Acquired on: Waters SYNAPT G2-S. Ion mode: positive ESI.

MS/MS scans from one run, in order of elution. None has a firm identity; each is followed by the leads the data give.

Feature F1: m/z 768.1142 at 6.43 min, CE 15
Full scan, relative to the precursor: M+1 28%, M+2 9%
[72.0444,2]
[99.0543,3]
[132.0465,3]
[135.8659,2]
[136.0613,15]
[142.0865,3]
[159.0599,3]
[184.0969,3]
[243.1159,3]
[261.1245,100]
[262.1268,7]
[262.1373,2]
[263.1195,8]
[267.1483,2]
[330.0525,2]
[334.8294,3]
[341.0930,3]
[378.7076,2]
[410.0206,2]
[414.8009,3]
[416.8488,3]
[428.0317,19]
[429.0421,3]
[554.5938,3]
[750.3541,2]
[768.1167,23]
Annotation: Likely formula C21H36N7O16P3S ([M+H]+, ion C21H37N7O16P3S+). Likely class: Purine nucleotides. Confidence 0.95.
Chance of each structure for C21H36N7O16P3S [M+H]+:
Coenzyme a, CC(C)(COP(=O)(O)OP(=O)(O)OCC1OC(n2cnc3c(N)ncnc32)C(O)C1OP(=O)(O)O)C(O)C(=O)NCCC(=O)NCCS (0.30)
not listed (0.70)

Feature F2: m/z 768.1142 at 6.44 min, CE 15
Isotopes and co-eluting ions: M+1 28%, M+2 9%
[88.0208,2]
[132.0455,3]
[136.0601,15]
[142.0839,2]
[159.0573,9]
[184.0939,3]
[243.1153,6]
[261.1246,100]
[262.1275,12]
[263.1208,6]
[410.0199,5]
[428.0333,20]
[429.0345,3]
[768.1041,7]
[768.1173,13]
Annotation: Likely formula C21H36N7O16P3S ([M+H]+, ion C21H37N7O16P3S+). Likely class: Purine nucleotides. Confidence 0.98.
Chance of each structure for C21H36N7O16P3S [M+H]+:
Coenzyme a, CC(C)(COP(=O)(O)OP(=O)(O)OCC1OC(n2cnc3c(N)ncnc32)C(O)C1OP(=O)(O)O)C(O)C(=O)NCCC(=O)NCCS (0.30)
not listed (0.70)

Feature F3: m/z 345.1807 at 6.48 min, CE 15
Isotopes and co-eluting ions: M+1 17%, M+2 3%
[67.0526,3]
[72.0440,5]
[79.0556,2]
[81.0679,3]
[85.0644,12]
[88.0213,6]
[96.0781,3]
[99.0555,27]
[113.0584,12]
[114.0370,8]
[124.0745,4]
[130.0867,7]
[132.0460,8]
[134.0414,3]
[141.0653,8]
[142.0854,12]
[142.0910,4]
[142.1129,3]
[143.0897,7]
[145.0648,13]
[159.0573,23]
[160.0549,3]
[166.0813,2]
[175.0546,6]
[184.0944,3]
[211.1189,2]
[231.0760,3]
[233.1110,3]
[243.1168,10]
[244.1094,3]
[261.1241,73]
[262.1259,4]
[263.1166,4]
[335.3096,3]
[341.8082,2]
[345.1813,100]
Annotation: No confident match or formula.

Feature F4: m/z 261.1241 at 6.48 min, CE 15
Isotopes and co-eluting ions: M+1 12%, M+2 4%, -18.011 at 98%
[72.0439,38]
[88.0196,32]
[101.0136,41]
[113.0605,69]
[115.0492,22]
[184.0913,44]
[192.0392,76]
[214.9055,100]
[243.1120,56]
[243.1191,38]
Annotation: Mass differences fit H2O to 243.1120.

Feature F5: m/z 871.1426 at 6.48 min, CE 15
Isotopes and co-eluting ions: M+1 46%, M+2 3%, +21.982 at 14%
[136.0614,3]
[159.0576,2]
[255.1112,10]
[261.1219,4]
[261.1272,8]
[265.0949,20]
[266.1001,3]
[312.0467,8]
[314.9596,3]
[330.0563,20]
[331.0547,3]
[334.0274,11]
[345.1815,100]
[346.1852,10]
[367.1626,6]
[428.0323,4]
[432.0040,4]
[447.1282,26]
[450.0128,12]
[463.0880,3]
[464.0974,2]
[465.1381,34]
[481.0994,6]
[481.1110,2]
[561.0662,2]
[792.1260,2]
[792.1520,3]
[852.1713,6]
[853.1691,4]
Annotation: Likely multiply charged ion. Another ion of the same compound would help confirm this. Confidence 0.90.

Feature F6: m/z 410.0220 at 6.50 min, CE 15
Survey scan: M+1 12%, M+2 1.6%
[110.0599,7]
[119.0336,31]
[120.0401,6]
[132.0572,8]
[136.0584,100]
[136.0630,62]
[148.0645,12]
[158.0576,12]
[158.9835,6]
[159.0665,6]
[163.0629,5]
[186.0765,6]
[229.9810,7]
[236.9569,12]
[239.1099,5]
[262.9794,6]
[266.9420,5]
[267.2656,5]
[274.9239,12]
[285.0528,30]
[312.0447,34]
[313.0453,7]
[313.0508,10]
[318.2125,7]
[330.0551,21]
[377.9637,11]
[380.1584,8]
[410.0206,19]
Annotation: Ion formula probably C10H14N5O9P2+. Confidence 0.59.
Fragment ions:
110.0599 = C6H8NO+
266.9420 = C6H5O8P2+ (C4H9N5O lost)
330.0551 = C10H13N5O6P+ (HPO3 lost)
410.0206 = C10H14N5O9P2+ (precursor)

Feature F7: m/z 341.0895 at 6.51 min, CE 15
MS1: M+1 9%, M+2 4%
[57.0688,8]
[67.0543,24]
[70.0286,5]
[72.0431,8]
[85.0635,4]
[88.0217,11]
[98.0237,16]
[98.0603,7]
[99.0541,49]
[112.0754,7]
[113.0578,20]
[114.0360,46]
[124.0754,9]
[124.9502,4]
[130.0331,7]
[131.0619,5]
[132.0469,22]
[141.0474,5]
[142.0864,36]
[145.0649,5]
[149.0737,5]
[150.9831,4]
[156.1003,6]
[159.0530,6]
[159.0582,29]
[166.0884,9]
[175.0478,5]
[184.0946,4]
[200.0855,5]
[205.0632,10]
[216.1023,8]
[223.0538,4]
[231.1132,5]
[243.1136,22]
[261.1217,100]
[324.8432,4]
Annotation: Mass differences fit HPO3 to 261.1217, H3PO4 to 243.1136.

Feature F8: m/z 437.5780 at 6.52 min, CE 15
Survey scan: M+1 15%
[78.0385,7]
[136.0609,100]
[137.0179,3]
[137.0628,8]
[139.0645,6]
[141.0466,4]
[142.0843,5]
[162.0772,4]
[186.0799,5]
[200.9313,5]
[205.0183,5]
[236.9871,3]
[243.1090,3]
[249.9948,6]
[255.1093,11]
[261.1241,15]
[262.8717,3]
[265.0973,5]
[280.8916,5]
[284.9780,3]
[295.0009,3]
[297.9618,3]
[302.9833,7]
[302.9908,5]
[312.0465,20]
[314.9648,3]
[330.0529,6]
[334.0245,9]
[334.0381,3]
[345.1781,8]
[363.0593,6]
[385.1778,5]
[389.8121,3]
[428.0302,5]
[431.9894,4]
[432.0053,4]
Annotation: Likely multiply charged ion. Another ion of the same compound would help confirm this. Confidence 0.90.

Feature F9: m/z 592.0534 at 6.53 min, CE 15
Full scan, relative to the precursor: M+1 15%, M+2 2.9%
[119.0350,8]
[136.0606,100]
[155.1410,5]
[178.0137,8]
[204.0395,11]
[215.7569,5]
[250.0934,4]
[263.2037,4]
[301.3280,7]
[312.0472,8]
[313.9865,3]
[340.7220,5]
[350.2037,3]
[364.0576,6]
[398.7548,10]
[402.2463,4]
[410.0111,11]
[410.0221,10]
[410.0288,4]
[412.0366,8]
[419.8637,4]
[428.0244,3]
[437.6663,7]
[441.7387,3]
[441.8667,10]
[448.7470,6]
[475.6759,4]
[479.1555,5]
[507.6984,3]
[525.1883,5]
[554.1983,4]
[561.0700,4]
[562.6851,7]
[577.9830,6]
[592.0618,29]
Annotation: Tentative formulas, best first: C17H23NO20P+ (score 0.11, explains 58%).

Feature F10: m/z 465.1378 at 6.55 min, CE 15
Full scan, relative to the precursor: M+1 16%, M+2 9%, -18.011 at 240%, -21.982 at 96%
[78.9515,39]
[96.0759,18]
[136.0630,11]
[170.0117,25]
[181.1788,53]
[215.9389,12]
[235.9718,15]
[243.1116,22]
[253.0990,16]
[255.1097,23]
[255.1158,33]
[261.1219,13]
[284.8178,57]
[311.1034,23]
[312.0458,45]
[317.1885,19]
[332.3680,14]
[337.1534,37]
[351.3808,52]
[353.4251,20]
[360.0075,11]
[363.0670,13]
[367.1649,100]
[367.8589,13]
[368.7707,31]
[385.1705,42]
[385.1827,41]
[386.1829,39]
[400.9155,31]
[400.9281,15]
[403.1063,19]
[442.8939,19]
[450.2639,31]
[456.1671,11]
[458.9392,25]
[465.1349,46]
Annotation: Mass differences fit SO3 to 385.1827, HPO3 to 385.1705.

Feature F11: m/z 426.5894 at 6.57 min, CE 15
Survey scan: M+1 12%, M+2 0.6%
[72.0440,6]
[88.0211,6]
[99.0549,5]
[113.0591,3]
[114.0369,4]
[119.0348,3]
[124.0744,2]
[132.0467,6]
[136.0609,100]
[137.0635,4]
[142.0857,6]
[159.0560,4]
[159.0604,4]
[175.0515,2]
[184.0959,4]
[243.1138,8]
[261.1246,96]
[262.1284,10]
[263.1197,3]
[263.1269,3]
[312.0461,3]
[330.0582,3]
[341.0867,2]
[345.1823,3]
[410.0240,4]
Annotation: Likely multiply charged ion. Another ion of the same compound would help confirm this. Confidence 0.90.

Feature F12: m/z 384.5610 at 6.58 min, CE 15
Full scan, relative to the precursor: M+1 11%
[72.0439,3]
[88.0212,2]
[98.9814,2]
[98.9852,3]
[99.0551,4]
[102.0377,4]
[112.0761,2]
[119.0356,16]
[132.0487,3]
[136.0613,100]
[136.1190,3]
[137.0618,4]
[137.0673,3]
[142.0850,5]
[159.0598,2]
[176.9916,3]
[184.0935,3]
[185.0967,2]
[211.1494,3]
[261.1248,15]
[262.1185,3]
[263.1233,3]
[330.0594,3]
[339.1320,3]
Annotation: Likely multiply charged ion. Another ion of the same compound would help confirm this. Confidence 0.90.

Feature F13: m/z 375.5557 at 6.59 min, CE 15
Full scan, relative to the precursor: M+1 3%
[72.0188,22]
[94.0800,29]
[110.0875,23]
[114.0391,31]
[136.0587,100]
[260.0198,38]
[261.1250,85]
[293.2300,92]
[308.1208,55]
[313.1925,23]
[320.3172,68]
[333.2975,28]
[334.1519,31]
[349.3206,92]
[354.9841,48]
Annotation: Likely multiply charged ion. Another ion of the same compound would help confirm this. Confidence 0.90.

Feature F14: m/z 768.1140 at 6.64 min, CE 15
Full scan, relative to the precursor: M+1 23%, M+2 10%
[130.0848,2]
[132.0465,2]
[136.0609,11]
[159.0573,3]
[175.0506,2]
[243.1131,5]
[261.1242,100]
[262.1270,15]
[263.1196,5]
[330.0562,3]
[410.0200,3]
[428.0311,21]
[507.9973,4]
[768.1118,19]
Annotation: Likely formula C21H36N7O16P3S ([M+H]+, ion C21H37N7O16P3S+). Likely class: Purine nucleotides. Confidence 0.96.
Chance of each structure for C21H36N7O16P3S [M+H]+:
Coenzyme a, CC(C)(COP(=O)(O)OP(=O)(O)OCC1OC(n2cnc3c(N)ncnc32)C(O)C1OP(=O)(O)O)C(O)C(=O)NCCC(=O)NCCS (0.30)
not listed (0.70)

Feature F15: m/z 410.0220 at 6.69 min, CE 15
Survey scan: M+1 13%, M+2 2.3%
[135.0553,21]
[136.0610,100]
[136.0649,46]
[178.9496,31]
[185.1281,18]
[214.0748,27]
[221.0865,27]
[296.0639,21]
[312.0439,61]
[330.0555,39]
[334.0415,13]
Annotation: Ion formula probably C10H14N5O9P2+. Likely class: Purine nucleotides. Confidence 0.71.
Chance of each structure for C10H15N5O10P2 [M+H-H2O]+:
Adenosine 5'-diphosphate, Nc1ncnc2c1ncn2C1OC(COP(=O)(O)OP(=O)(O)O)C(O)C1O (0.29)
not listed (0.71)
Fragment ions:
296.0639 = C10H10N5O6+ (H4O3P2 lost)
330.0555 = C10H13N5O6P+ (HPO3 lost)

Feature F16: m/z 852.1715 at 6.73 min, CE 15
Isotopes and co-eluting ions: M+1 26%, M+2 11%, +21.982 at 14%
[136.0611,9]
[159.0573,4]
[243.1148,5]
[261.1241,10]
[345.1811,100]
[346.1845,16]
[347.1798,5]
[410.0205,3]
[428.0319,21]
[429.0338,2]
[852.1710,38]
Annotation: Ion formula probably C26H43N7O17P3S+. What was isolated is the M+2 isotope of that ion. Confidence 0.69.
